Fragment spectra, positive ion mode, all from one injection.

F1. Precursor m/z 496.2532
107.049 100 C7H7O+
187.112 28 C13H15O+
133.065 20 C9H9O+
281.154 20
147.080 12 C10H11O+
151.039 9 C8H7O3+
161.096 6 C11H13O+
299.163 4 C19H23O3+ (loss of C6H15NO6)
496.256 3 C25H38NO9+ precursor
121.065 3
145.065 3
Assignment: [M+NH4]+ of C25H34O9; a weak lead is OCC1OC(OC(CCc2ccc(O)cc2)CC(O)CCc2ccc(O)cc2)C(O)C(O)C1O or something close to it. Observed at 169 s.
Possible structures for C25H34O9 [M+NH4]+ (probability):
OCC1OC(OC(CCc2ccc(O)cc2)CC(O)CCc2ccc(O)cc2)C(O)C(O)C1O (0.52)
OCC1OC(OC(CCc2ccc(O)cc2)C(O)CCCc2ccc(O)cc2)C(O)C(O)C1O (0.06)
not listed (0.42)

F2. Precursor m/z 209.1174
84.960 100
81.034 63 C5H5O+ (loss of C7H12O2)
145.101 61 C11H13+ (loss of CH2O2 + H2O)
163.112 57 C11H15O+ (loss of CH2O2)
121.101 50
93.070 49 C7H9+ (loss of C5H8O3)
149.060 48 C9H9O2+ (loss of C3H8O)
191.107 46 C12H15O2+ (loss of H2O)
81.070 45 C6H9+ (loss of C6H8O3)
99.044 44 C5H7O2+ (loss of C7H10O)
67.055 40 C5H7+ (loss of C7H10O3)
121.065 40 C8H9O+ (loss of C4H8O2)
109.065 39 C7H9O+ (loss of C5H8O2)
107.086 36 C8H11+ (loss of C4H6O3)
107.049 36 C7H7O+ (loss of C5H10O2)
143.997 36
173.096 35 C12H13O+ (loss of 2 H2O)
133.101 35
177.055 34
149.096 34 C10H13O+ (loss of C2H4O2)
123.081 34
55.018 31 C3H3O+ (loss of C9H14O2)
79.054 29 C6H7+ (loss of C6H10O3)
91.054 28 C7H7+ (loss of C5H10O3)
135.117 27 C10H15+ (loss of C2H2O3)
71.050 27 C4H7O+ (loss of C8H10O2)
95.049 26 C6H7O+ (loss of C6H10O2)
119.086 25 C9H11+ (loss of C3H6O3)
151.112 25 C10H15O+ (loss of C2H2O2)
131.086 25 C10H11+ (loss of C2H6O3)
105.070 23 C8H9+ (loss of C4H8O3)
102.970 22
111.044 21 C6H7O2+ (loss of C6H10O)
83.049 21 C5H7O+ (loss of C7H10O2)
209.117 21 C12H17O3+ precursor
151.076 20 C9H11O2+ (loss of C3H6O)
Assignment: The ion is C12H17O3+. Observed at 170 s.

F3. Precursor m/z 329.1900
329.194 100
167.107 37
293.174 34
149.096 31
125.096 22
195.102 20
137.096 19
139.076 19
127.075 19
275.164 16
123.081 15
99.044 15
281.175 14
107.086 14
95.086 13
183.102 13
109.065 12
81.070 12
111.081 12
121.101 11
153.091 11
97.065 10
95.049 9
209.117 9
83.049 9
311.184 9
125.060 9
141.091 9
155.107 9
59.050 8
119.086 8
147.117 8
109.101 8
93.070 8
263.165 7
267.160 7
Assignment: Fragments with one fitting formula: 147.117 C11H15+, 119.086 C9H11+, 109.101 C8H13+, 107.086 C8H11+, 95.086 C7H11+, 93.070 C7H9+, 81.070 C6H9+, 59.050 C3H7O+. Observed at 170 s.

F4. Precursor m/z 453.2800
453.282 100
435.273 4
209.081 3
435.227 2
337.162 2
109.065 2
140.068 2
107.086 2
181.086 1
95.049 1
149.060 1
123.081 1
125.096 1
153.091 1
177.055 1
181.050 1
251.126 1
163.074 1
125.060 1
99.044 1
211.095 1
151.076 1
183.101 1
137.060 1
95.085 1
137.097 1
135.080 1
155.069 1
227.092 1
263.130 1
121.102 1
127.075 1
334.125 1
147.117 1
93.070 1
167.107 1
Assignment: Fragments with one fitting formula: 147.117 C11H15+, 137.097 C9H13O+, 107.086 C8H11+, 95.085 C7H11+, 93.070 C7H9+. Observed at 171 s.

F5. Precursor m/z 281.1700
281.172 100 C14H26NaO4+ precursor
107.049 27 C7H7O+ (loss of C7H19NaO3)
263.164 26
95.086 23 C7H11+ (loss of C7H15NaO4)
99.044 21 C5H7O2+ (loss of C9H19NaO2)
125.060 17 C7H9O2+ (loss of C7H17NaO2)
93.070 16 C7H9+ (loss of C7H17NaO4)
107.086 16 C8H11+ (loss of C6H15NaO4)
123.080 15
109.065 14 C7H9O+ (loss of C7H17NaO3)
159.117 14 C12H15+ (loss of C2H11NaO4)
153.091 14 C9H13O2+ (loss of C5H13NaO2)
81.070 14 C6H9+
111.081 13 C7H11O+ (loss of C7H15NaO3)
125.096 13
147.080 12 C10H11O+ (loss of C4H15NaO3)
245.154 12
137.096 12 C9H13O+ (loss of C5H13NaO3)
135.080 12 C9H11O+ (loss of C5H15NaO3)
133.101 11
121.101 11
165.092 11
151.112 11 C10H15O+ (loss of C4H11NaO3)
105.070 11 C8H9+ (loss of C6H17NaO4)
71.050 11 C4H7O+
95.049 11 C6H7O+ (loss of C8H19NaO3)
119.086 10 C9H11+ (loss of C5H15NaO4)
149.096 10 C10H13O+ (loss of C4H13NaO3)
262.180 10
123.042 10 C5H8NaO2+ (loss of C9H18O2)
145.101 10 C11H13+ (loss of C3H13NaO4)
181.122 10 C11H17O2+ (loss of C3H9NaO2)
109.076 9
187.112 9
99.081 9 C6H11O+ (loss of C8H15NaO3)
127.112 9 C8H15O+ (loss of C6H11NaO3)
Assignment: Best ion formula, uncertain: C14H26NaO4+. Another ion of the same compound would help confirm this. Observed at 171 s.

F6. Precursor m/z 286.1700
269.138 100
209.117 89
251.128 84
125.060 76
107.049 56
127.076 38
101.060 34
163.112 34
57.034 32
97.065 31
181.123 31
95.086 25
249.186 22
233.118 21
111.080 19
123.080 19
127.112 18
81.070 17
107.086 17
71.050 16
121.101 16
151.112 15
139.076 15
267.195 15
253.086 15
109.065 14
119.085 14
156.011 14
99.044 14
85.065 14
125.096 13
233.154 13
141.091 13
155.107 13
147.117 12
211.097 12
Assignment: Fragments with one fitting formula: 147.117 C11H15+, 119.085 C9H11+, 107.086 C8H11+, 95.086 C7H11+, 81.070 C6H9+, 57.034 C3H5O+. Observed at 172 s.

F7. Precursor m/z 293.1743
73.065 100 C4H9O+
131.107 57 C7H15O2+ (loss of C10H10O2)
293.173 49 C17H25O4+ precursor
99.044 34 C5H7O2+ (loss of C12H18O2)
127.112 21 C8H15O+ (loss of C9H10O3)
149.096 19 C10H13O+ (loss of C7H12O3)
95.086 19 C7H11+ (loss of C10H14O4)
107.086 19 C8H11+ (loss of C9H14O4)
123.080 19
81.070 19 C6H9+
55.055 18 C4H7+
137.096 18 C9H13O+ (loss of C8H12O3)
109.065 17 C7H9O+ (loss of C10H16O3)
119.086 17 C9H11+ (loss of C8H14O4)
93.070 17 C7H9+
83.049 16 C5H7O+
71.050 15 C4H7O+
105.070 14 C8H9+ (loss of C9H16O4)
109.101 14 C8H13+ (loss of C9H12O4)
125.096 14
155.107 13 C9H15O2+ (loss of C8H10O2)
147.117 13 C11H15+ (loss of C6H10O4)
165.091 13 C10H13O2+ (loss of C7H12O2)
133.101 13
183.102 12 C10H15O3+ (loss of C7H10O)
275.199 11
95.049 11 C6H7O+ (loss of C11H18O3)
171.117 10 C13H15+ (loss of C4H10O4)
159.117 10 C12H15+ (loss of C5H10O4)
121.101 10
145.102 10 C11H13+ (loss of C6H12O4)
165.128 10 C11H17O+ (loss of C6H8O3)
275.164 10 C17H23O3+ (loss of H2O)
135.081 9 C9H11O+ (loss of C8H14O3)
131.086 9 C10H11+ (loss of C7H14O4)
111.081 9 C7H11O+ (loss of C10H14O3)
Assignment: The ion is C17H25O4+. A better scan would help confirm this. Observed at 172 s.

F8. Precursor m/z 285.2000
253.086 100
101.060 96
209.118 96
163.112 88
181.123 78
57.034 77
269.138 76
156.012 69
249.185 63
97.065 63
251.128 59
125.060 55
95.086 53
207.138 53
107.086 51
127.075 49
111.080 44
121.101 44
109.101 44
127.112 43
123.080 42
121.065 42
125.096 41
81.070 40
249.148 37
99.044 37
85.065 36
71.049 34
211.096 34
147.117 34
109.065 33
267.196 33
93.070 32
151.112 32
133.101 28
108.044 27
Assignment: Fragments with one fitting formula: 109.101 C8H13+, 107.086 C8H11+, 95.086 C7H11+, 93.070 C7H9+, 81.070 C6H9+, 57.034 C3H5O+. Observed at 173 s.

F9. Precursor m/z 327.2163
59.050 100 C3H7O+
137.060 42 C8H9O2+ (loss of C10H22O3)
163.076 32 C10H11O2+ (loss of C8H20O3)
107.086 26 C8H11+
125.096 26
99.044 20 C5H7O2+
109.065 18 C7H9O+
93.070 18 C7H9+
133.065 17 C9H9O+ (loss of C9H22O4)
71.050 14 C4H7O+
123.081 12
85.065 12 C5H9O+
95.049 11 C6H7O+
133.101 11
95.086 10 C7H11+
163.112 10 C11H15O+ (loss of C7H16O4)
143.107 9 C8H15O2+ (loss of C10H16O3)
83.049 9 C5H7O+
81.070 9 C6H9+
105.070 9 C8H9+
151.076 8 C9H11O2+ (loss of C9H20O3)
291.196 8 C18H27O3+ (loss of 2 H2O)
121.101 8
135.080 8 C9H11O+ (loss of C9H20O4)
99.081 8 C6H11O+
127.076 8 C7H11O2+
145.101 7 C11H13+ (loss of C7H18O5)
153.091 7 C9H13O2+ (loss of C9H18O3)
97.065 7 C6H9O+
101.060 6 C5H9O2+
97.101 6 C7H13+
149.096 6 C10H13O+ (loss of C8H18O4)
119.086 6 C9H11+
131.049 6 C9H7O+ (loss of C9H24O4)
273.185 6 C18H25O2+ (loss of 3 H2O)
109.101 6 C8H13+
Assignment: C18H31O5+; most likely C18H30O5 as [M+H]+. No structure assigned. Observed at 175 s.

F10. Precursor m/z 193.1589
107.086 100 C8H11+ (loss of C5H10O)
135.117 69 C10H15+ (loss of C3H6O)
133.101 65
175.148 59 C13H19+ (loss of H2O)
105.070 48 C8H9+ (loss of C5H12O)
119.086 33 C9H11+ (loss of C4H10O)
193.158 32 C13H21O+ precursor
147.117 25 C11H15+ (loss of C2H6O)
93.070 24 C7H9+ (loss of C6H12O)
71.050 20 C4H7O+ (loss of C9H14)
135.044 15
161.060 15
99.044 14
135.081 13 C9H11O+ (loss of C4H10)
95.086 13 C7H11+ (loss of C6H10O)
133.065 12
81.070 11 C6H9+ (loss of C7H12O)
175.112 11
107.960 9
79.055 9 C6H7+ (loss of C7H14O)
150.062 8
95.049 8 C6H7O+ (loss of C7H14)
109.101 7 C8H13+ (loss of C5H8O)
123.081 7
121.102 7
55.055 7 C4H7+ (loss of C9H14O)
134.105 6
59.050 6 C3H7O+ (loss of C10H14)
151.112 6 C10H15O+ (loss of C3H6)
91.054 5 C7H7+ (loss of C6H14O)
147.080 5
69.070 5 C5H9+ (loss of C8H12O)
58.066 5
56.965 5
123.117 5 C9H15+ (loss of C4H6O)
157.101 5
Assignment: C13H21O+; most likely C13H20O as [M+H]+. No structure assigned. Observed at 176 s.
Possible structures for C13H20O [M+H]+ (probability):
Ionone, CC(=O)C=CC1C(C)=CCCC1(C)C (0.09)
1-(3-methyl-6-prop-1-en-2-ylcyclohex-2-en-1-yl)propan-2-one, C=C(C)C1CCC(C)=CC1CC(C)=O (0.05)
pseudoionone, CC(=O)C=CC=C(C)CCC=C(C)C (0.04)
not listed (0.82)

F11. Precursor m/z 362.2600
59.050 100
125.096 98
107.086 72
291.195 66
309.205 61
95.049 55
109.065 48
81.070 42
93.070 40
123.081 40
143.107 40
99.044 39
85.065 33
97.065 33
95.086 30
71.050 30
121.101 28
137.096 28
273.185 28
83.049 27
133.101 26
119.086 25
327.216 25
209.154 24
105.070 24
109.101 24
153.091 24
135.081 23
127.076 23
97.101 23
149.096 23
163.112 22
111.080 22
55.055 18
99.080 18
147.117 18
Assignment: Fragments with one fitting formula: 147.117 C11H15+, 119.086 C9H11+, 109.101 C8H13+, 107.086 C8H11+, 105.070 C8H9+, 97.101 C7H13+, 95.086 C7H11+, 93.070 C7H9+, 81.070 C6H9+, 59.050 C3H7O+, 55.055 C4H7+. Observed at 177 s.

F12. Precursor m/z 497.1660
151.039 100 C8H7O3+
185.081 17 C9H13O4+
169.050 14 C8H9O4+
295.081 7 C14H15O7+
153.055 6 C8H9O3+
125.060 5 C7H9O2+
81.034 3
152.042 3
275.091 3
109.029 2
313.091 2
111.044 2
Assignment: [M+H]+ of C23H28O12; a weak lead is COc1cc(C(=O)OCC2OC(Oc3cc(OC)c(OC)c(OC)c3)C(O)C(O)C2O)ccc1O or something close to it. Class: Tannins. Observed at 177 s.
Possible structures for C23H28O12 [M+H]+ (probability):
COc1cc(C(=O)OCC2OC(Oc3cc(OC)c(OC)c(OC)c3)C(O)C(O)C2O)ccc1O (0.53)
not listed (0.47)

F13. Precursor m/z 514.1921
151.039 100 C8H7O3+
185.081 25 C9H13O4+
169.050 19 C8H9O4+
295.081 9 C14H15O7+
153.055 6 C8H9O3+
313.091 5 C14H17O8+
125.060 5 C7H9O2+
152.043 3
81.034 3
109.028 3
97.029 2
Assignment: [M+NH4]+ of C23H28O12; a weak lead is COc1cc(C(=O)OCC2OC(Oc3cc(OC)c(OC)c(OC)c3)C(O)C(O)C2O)ccc1O or something close to it. Observed at 177 s.
Possible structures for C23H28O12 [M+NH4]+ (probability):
COc1cc(C(=O)OCC2OC(Oc3cc(OC)c(OC)c(OC)c3)C(O)C(O)C2O)ccc1O (0.30)
not listed (0.70)

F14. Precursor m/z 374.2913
211.133 100
275.200 88 C18H27O2+ (loss of C2H13NO3)
293.211 65 C18H29O3+ (loss of C2H11NO2)
99.044 62 C5H7O2+
153.091 50 C9H13O2+
125.096 40
123.081 37
193.159 37 C13H21O+ (loss of C7H19NO4)
127.075 34 C7H11O2+
107.086 31 C8H11+
149.096 28 C10H13O+
257.190 28 C18H25O+ (loss of C2H15NO4)
293.175 27
193.122 26 C12H17O2+ (loss of C8H23NO3)
155.107 26 C9H15O2+
109.065 25 C7H9O+
183.102 25 C10H15O3+ (loss of C10H25NO2)
109.101 25 C8H13+
135.081 24 C9H11O+
175.149 23 C13H19+ (loss of C7H21NO5)
143.107 23 C8H15O2+
311.222 23 C18H31O4+ (loss of C2H9NO)
95.086 21 C7H11+
133.102 21
147.117 21 C11H15+
135.117 19 C10H15+
141.091 19 C8H13O2+
167.107 18 C10H15O2+
137.096 18 C9H13O+
165.128 18 C11H17O+
85.065 18 C5H9O+
95.049 18 C6H7O+
111.081 17 C7H11O+
311.185 16
165.092 16 C10H13O2+
93.070 16 C7H9+
Assignment: Best ion formula, uncertain: C20H40NO5+. This spectrum alone may not be enough to confirm it. Observed at 178 s.

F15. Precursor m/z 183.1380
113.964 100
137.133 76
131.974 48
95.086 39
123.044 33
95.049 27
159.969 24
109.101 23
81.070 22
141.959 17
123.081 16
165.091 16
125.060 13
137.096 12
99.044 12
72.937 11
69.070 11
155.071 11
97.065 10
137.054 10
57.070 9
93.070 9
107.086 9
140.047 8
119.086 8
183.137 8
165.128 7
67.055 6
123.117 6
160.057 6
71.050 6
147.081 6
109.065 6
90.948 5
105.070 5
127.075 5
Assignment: C11H19O2+; most likely C11H18O2 as [M+H]+. No structure assigned. Much of the strong signal is not assigned to this ion. Observed at 179 s.

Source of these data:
Source: Homo sapiens
Acquired on: Q Exactive
Material: arm skin
Method: C18 positive ESI, Q Exactive
Clinical group: healthy
Extract: ethanol-water (9:1)
Project: Amerindians UrbanizationGradient
Accession: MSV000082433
